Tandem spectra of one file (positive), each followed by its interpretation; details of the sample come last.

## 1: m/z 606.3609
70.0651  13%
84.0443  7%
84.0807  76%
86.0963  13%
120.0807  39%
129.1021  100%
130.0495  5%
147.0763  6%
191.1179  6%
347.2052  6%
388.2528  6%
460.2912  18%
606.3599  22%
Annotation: Low-mass fragments fit 147.0763 C5H11N2O3+, 130.0495 C5H8NO3+, 129.1021 C6H13N2O+, 120.0807 C8H10N+, 86.0963 C5H12N+, 84.0807 C5H10N+, 84.0443 C4H6NO+, 70.0651 C4H8N+. Possible markers: 120.0807 (phenylalanine immonium), 84.0807 (lysine or pipecolate immonium). No formula scored well. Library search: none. Retention time: 215 s.

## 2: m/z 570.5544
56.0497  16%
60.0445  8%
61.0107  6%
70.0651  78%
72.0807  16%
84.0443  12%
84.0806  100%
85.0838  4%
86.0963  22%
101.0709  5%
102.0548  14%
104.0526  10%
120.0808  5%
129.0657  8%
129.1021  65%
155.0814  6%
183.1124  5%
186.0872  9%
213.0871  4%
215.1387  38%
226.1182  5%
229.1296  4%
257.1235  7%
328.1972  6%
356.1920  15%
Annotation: Low-mass fragments fit 155.0814 C7H11N2O2+, 129.1021 C6H13N2O+, 129.0657 C5H9N2O2+, 102.0548 C4H8NO2+, 101.0709 C4H9N2O+, 86.0963 C5H12N+, 84.0806 C5H10N+, 84.0443 C4H6NO+, 72.0807 C4H10N+, 70.0651 C4H8N+, 60.0445 C2H6NO+, 56.0497 C3H6N+. Possible markers: 86.0963 (leucine or isoleucine immonium), 84.0806 (lysine or pipecolate immonium), 70.0651 (proline immonium). No formula scored well. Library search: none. Retention time: 214 s.

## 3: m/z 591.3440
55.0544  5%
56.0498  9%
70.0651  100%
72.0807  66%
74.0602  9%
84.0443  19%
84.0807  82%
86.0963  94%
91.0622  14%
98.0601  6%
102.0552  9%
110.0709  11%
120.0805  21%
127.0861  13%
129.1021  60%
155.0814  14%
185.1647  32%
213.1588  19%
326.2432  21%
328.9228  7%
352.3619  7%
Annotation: Low-mass fragments fit 155.0814 C7H11N2O2+, 129.1021 C6H13N2O+, 127.0861 C6H11N2O+, 120.0805 C8H10N+, 110.0709 C5H8N3+, 102.0552 C4H8NO2+, 98.0601 C5H8NO+, 86.0963 C5H12N+, 84.0807 C5H10N+, 84.0443 C4H6NO+, 74.0602 C3H8NO+, 72.0807 C4H10N+, 70.0651 C4H8N+, 56.0498 C3H6N+, 55.0544 C4H7+. Possible markers: 120.0805 (phenylalanine immonium), 86.0963 (leucine or isoleucine immonium), 84.0807 (lysine or pipecolate immonium). No formula scored well. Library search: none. Retention time: 245 s.

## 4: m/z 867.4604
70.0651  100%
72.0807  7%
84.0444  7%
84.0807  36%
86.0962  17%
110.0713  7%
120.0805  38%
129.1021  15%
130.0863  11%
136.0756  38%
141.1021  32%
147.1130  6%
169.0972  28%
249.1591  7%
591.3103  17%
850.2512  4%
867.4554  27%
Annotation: Low-mass fragments fit 169.0972 C8H13N2O2+, 147.1130 C6H15N2O2+, 141.1021 C7H13N2O+, 136.0756 C8H10NO+, 130.0863 C6H12NO2+, 129.1021 C6H13N2O+, 120.0805 C8H10N+, 110.0713 C5H8N3+, 86.0962 C5H12N+, 84.0807 C5H10N+, 84.0444 C4H6NO+, 72.0807 C4H10N+, 70.0651 C4H8N+. Possible markers: 136.0756 (tyrosine immonium), 120.0805 (phenylalanine immonium), 86.0962 (leucine or isoleucine immonium). No formula scored well. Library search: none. Retention time: 235 s.

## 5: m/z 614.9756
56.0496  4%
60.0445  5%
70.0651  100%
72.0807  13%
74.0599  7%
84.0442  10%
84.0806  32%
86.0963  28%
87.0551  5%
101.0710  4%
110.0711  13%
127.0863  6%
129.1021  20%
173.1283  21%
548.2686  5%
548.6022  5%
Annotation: Low-mass fragments fit 173.1283 C8H17N2O2+, 129.1021 C6H13N2O+, 127.0863 C6H11N2O+, 110.0711 C5H8N3+, 87.0551 C3H7N2O+, 86.0963 C5H12N+, 84.0806 C5H10N+, 84.0442 C4H6NO+, 74.0599 C3H8NO+, 72.0807 C4H10N+, 70.0651 C4H8N+, 60.0445 C2H6NO+. Possible markers: 86.0963 (leucine or isoleucine immonium), 84.0806 (lysine or pipecolate immonium), 70.0651 (proline immonium). No formula scored well. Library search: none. Retention time: 244 s.

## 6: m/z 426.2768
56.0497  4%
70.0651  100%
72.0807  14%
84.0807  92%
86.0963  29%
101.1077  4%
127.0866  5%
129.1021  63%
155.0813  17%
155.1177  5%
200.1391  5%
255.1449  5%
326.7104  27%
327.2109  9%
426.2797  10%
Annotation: Low-mass fragments fit 155.0813 C7H11N2O2+, 129.1021 C6H13N2O+, 127.0866 C6H11N2O+, 86.0963 C5H12N+, 84.0807 C5H10N+, 72.0807 C4H10N+, 70.0651 C4H8N+. Possible markers: 86.0963 (leucine or isoleucine immonium), 84.0807 (lysine or pipecolate immonium), 70.0651 (proline immonium). Formula candidates: C22H40N3O3S+ (score 0.09, explains 87%). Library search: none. Retention time: 209 s.

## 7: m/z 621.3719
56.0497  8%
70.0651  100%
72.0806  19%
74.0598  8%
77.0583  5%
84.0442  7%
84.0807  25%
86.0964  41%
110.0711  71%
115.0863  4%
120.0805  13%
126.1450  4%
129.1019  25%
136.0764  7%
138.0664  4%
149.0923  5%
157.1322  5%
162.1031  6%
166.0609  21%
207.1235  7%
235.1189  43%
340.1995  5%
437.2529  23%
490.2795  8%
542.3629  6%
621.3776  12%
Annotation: Likely formula C29H48N8O7 ([M+H]+, ion C29H49N8O7+). Class: Polypeptides. (p = 0.89). Retention time: 226 s.
Peak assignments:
  56.0497: C3H6N+
  70.0651: C4H8N+
  72.0806: C4H10N+
  74.0598: C3H8NO+
  84.0442: C4H6NO+
  84.0807: C5H10N+
  86.0964: C5H12N+
  110.0711: C5H8N3+
  115.0863: C5H11N2O+
  120.0805: C8H10N+
  129.1019: C6H13N2O+
  136.0764: C8H10NO+
  138.0664: C6H8N3O+
  149.0923: C5H13N2O3+
  162.1031: C9H12N3+
  166.0609: C7H8N3O2+
  207.1235: C10H15N4O+
  235.1189: C11H15N4O2+
  621.3776: C29H49N8O7+ (precursor)

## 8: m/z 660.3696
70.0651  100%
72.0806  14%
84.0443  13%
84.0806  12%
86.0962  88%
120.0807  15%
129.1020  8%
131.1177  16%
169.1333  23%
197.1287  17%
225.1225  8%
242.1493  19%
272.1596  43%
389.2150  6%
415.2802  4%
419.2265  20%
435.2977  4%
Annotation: Likely formula C32H49N7O8 ([M+H]+, ion C32H50N7O8+). Class: Polypeptides. (p = 0.90). Retention time: 265 s.
Peak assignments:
  70.0651: C4H8N+
  72.0806: C4H10N+
  84.0443: C4H6NO+
  84.0806: C5H10N+
  86.0962: C5H12N+
  120.0807: C8H10N+
  129.1020: C6H13N2O+
  131.1177: C6H15N2O+
  169.1333: C9H17N2O+
  197.1287: C10H17N2O2+
  225.1225: C11H17N2O3+
  242.1493: C11H20N3O3+
  272.1596: C12H22N3O4+
Structure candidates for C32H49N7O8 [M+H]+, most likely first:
  CC(C)CC(N)C(=O)NC(CCC(N)=O)C(=O)NC(Cc1ccccc1)C(=O)N1CCCC1C(=O)NC(C(=O)NCC(=O)O)C(C)C (in silico), p=15%
  none of these, p=85%

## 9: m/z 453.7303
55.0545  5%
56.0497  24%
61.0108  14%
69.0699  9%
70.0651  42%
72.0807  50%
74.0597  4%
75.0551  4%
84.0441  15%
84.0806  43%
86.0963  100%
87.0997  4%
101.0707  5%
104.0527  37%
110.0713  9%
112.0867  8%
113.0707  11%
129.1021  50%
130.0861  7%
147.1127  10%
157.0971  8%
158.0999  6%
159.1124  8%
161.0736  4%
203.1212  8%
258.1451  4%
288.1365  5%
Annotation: Low-mass fragments fit 159.1124 C7H15N2O2+, 157.0971 C7H13N2O2+, 147.1127 C6H15N2O2+, 130.0861 C6H12NO2+, 129.1021 C6H13N2O+, 113.0707 C5H9N2O+, 112.0867 C5H10N3+, 110.0713 C5H8N3+, 101.0707 C4H9N2O+, 86.0963 C5H12N+, 84.0806 C5H10N+, 84.0441 C4H6NO+, 72.0807 C4H10N+, 70.0651 C4H8N+, 69.0699 C5H9+, 56.0497 C3H6N+, 55.0545 C4H7+. Possible markers: 86.0963 (leucine or isoleucine immonium), 84.0806 (lysine or pipecolate immonium), 70.0651 (proline immonium). No formula scored well. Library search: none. Retention time: 217 s.

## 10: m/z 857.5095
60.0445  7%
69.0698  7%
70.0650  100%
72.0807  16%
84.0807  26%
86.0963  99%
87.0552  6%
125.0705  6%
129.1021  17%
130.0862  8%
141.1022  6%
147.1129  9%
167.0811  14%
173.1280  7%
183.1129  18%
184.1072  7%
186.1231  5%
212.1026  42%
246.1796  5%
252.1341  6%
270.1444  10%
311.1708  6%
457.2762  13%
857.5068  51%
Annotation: Low-mass fragments fit 167.0811 C8H11N2O2+, 147.1129 C6H15N2O2+, 141.1022 C7H13N2O+, 130.0862 C6H12NO2+, 129.1021 C6H13N2O+, 125.0705 C6H9N2O+, 87.0552 C3H7N2O+, 86.0963 C5H12N+, 84.0807 C5H10N+, 72.0807 C4H10N+, 70.0650 C4H8N+, 69.0698 C5H9+, 60.0445 C2H6NO+. Possible markers: 86.0963 (leucine or isoleucine immonium), 84.0807 (lysine or pipecolate immonium), 70.0650 (proline immonium). No formula scored well. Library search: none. Retention time: 219 s.

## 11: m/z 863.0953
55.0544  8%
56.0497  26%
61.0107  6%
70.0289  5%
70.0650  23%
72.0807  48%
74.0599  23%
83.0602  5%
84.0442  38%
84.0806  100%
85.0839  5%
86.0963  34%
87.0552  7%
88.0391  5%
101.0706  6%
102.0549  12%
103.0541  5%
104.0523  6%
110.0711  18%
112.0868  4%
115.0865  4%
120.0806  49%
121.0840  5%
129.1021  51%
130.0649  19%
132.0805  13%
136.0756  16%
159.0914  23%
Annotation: Low-mass fragments fit 159.0914 C10H11N2+, 136.0756 C8H10NO+, 132.0805 C9H10N+, 130.0649 C9H8N+, 129.1021 C6H13N2O+, 120.0806 C8H10N+, 110.0711 C5H8N3+, 103.0541 C8H7+, 102.0549 C4H8NO2+, 101.0706 C4H9N2O+, 88.0391 C3H6NO2+, 87.0552 C3H7N2O+, 86.0963 C5H12N+, 84.0806 C5H10N+, 84.0442 C4H6NO+, 74.0599 C3H8NO+, 72.0807 C4H10N+, 70.0650 C4H8N+, 70.0289 C3H4NO+, 56.0497 C3H6N+, 55.0544 C4H7+. Possible markers: 159.0914 (tryptophan immonium), 136.0756 (tyrosine immonium), 130.0649 (indole methylene). No formula scored well. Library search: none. Retention time: 265 s.

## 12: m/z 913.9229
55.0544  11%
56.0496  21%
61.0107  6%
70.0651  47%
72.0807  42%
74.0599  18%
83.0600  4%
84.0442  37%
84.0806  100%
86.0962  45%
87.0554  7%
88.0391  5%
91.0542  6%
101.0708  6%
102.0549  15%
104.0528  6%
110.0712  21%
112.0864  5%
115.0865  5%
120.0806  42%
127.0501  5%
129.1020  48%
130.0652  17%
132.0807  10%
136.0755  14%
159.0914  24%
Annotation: Low-mass fragments fit 159.0914 C10H11N2+, 136.0755 C8H10NO+, 132.0807 C9H10N+, 130.0652 C9H8N+, 129.1020 C6H13N2O+, 127.0501 C5H7N2O2+, 120.0806 C8H10N+, 110.0712 C5H8N3+, 102.0549 C4H8NO2+, 101.0708 C4H9N2O+, 91.0542 C7H7+, 88.0391 C3H6NO2+, 87.0554 C3H7N2O+, 86.0962 C5H12N+, 84.0806 C5H10N+, 84.0442 C4H6NO+, 74.0599 C3H8NO+, 72.0807 C4H10N+, 70.0651 C4H8N+, 56.0496 C3H6N+, 55.0544 C4H7+. Possible markers: 159.0914 (tryptophan immonium), 130.0652 (indole methylene), 120.0806 (phenylalanine immonium). No formula scored well. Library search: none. Retention time: 268 s.

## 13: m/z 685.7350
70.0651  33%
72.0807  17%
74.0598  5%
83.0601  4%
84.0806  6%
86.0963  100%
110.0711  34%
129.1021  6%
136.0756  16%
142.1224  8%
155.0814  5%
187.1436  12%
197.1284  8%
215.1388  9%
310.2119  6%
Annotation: Low-mass fragments fit 142.1224 C8H16NO+, 136.0756 C8H10NO+, 129.1021 C6H13N2O+, 110.0711 C5H8N3+, 86.0963 C5H12N+, 84.0806 C5H10N+, 74.0598 C3H8NO+, 72.0807 C4H10N+, 70.0651 C4H8N+. Possible markers: 136.0756 (tyrosine immonium), 110.0711 (histidine immonium), 86.0963 (leucine or isoleucine immonium). No formula scored well. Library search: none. Retention time: 267 s.

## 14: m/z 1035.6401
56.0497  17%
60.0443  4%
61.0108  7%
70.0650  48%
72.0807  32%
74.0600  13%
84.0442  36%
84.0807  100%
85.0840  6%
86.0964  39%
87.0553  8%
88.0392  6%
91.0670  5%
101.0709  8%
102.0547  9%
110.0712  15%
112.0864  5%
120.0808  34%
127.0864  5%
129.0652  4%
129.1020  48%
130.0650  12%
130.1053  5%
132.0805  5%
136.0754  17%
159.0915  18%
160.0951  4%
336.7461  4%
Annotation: Low-mass fragments fit 159.0915 C10H11N2+, 136.0754 C8H10NO+, 130.0650 C9H8N+, 129.1020 C6H13N2O+, 120.0808 C8H10N+, 110.0712 C5H8N3+, 102.0547 C4H8NO2+, 101.0709 C4H9N2O+, 88.0392 C3H6NO2+, 87.0553 C3H7N2O+, 86.0964 C5H12N+, 84.0807 C5H10N+, 84.0442 C4H6NO+, 74.0600 C3H8NO+, 72.0807 C4H10N+, 70.0650 C4H8N+, 56.0497 C3H6N+. Possible markers: 159.0915 (tryptophan immonium), 136.0754 (tyrosine immonium), 120.0808 (phenylalanine immonium). No formula scored well. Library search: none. Retention time: 268 s.

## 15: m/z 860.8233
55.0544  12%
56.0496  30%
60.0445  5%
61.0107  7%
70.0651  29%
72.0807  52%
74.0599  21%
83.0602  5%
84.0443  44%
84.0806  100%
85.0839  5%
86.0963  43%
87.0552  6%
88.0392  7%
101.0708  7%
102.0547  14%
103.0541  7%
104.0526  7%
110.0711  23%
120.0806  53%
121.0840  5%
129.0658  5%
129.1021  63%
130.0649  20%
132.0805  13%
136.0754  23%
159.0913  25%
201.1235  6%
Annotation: Low-mass fragments fit 159.0913 C10H11N2+, 136.0754 C8H10NO+, 132.0805 C9H10N+, 130.0649 C9H8N+, 129.1021 C6H13N2O+, 129.0658 C5H9N2O2+, 120.0806 C8H10N+, 110.0711 C5H8N3+, 103.0541 C8H7+, 102.0547 C4H8NO2+, 101.0708 C4H9N2O+, 88.0392 C3H6NO2+, 87.0552 C3H7N2O+, 86.0963 C5H12N+, 84.0806 C5H10N+, 84.0443 C4H6NO+, 83.0602 C4H7N2+, 74.0599 C3H8NO+, 72.0807 C4H10N+, 70.0651 C4H8N+, 60.0445 C2H6NO+, 56.0496 C3H6N+, 55.0544 C4H7+. Possible markers: 159.0913 (tryptophan immonium), 136.0754 (tyrosine immonium), 130.0649 (indole methylene). No formula scored well. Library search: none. Retention time: 267 s.

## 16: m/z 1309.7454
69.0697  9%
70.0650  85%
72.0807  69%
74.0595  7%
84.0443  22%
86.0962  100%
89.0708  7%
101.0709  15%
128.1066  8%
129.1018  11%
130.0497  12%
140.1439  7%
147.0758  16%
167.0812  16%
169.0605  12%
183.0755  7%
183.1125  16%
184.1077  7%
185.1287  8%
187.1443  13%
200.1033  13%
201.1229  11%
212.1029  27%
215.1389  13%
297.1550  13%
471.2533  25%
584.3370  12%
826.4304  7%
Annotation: Low-mass fragments fit 169.0605 C7H9N2O3+, 167.0812 C8H11N2O2+, 147.0758 C5H11N2O3+, 130.0497 C5H8NO3+, 129.1018 C6H13N2O+, 128.1066 C7H14NO+, 101.0709 C4H9N2O+, 89.0708 C3H9N2O+, 86.0962 C5H12N+, 84.0443 C4H6NO+, 74.0595 C3H8NO+, 72.0807 C4H10N+, 70.0650 C4H8N+, 69.0697 C5H9+. Possible markers: 86.0962 (leucine or isoleucine immonium), 84.0443 (glutamate or glutamine fragment), 70.0650 (proline immonium). No formula scored well. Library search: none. Retention time: 264 s.

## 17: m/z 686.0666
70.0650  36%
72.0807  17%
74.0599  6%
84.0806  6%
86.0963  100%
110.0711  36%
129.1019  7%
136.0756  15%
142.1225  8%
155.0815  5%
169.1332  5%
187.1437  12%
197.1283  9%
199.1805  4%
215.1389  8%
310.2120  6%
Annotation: Low-mass fragments fit 142.1225 C8H16NO+, 136.0756 C8H10NO+, 129.1019 C6H13N2O+, 110.0711 C5H8N3+, 86.0963 C5H12N+, 84.0806 C5H10N+, 74.0599 C3H8NO+, 72.0807 C4H10N+, 70.0650 C4H8N+. Possible markers: 136.0756 (tyrosine immonium), 110.0711 (histidine immonium), 86.0963 (leucine or isoleucine immonium). No formula scored well. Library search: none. Retention time: 266 s.

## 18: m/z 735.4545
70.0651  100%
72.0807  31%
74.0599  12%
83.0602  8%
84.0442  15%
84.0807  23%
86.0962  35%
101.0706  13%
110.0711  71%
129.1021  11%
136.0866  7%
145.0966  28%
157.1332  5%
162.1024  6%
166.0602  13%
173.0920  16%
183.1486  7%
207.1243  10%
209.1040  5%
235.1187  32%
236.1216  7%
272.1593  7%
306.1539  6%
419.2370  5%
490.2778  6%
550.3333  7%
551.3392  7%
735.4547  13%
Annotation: Ion formula probably C35H60N9O8+. The selected precursor is its M+1 isotope peak. (p = 0.54). Retention time: 252 s.

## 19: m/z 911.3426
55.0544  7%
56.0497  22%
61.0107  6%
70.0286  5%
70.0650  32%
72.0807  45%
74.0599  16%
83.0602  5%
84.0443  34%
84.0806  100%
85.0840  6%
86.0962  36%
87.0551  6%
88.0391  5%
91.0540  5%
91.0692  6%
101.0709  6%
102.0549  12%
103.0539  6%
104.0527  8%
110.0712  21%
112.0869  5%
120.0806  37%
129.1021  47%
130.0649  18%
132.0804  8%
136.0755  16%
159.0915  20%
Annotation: Low-mass fragments fit 159.0915 C10H11N2+, 136.0755 C8H10NO+, 132.0804 C9H10N+, 130.0649 C9H8N+, 129.1021 C6H13N2O+, 120.0806 C8H10N+, 110.0712 C5H8N3+, 103.0539 C8H7+, 102.0549 C4H8NO2+, 101.0709 C4H9N2O+, 87.0551 C3H7N2O+, 86.0962 C5H12N+, 84.0806 C5H10N+, 84.0443 C4H6NO+, 83.0602 C4H7N2+, 74.0599 C3H8NO+, 72.0807 C4H10N+, 70.0650 C4H8N+, 70.0286 C3H4NO+, 56.0497 C3H6N+, 55.0544 C4H7+. Possible markers: 159.0915 (tryptophan immonium), 136.0755 (tyrosine immonium), 130.0649 (indole methylene). No formula scored well. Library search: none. Retention time: 268 s.

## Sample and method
Source: Mus musculus
Acquired on: Q Exactive
Preparation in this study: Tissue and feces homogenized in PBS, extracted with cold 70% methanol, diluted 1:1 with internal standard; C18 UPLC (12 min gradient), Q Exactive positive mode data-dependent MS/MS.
This injection: material: duodenum; genotype: Baat knockout; extract: 70% methanol
Data set: BAAT knockout mouse metabolome
Accession: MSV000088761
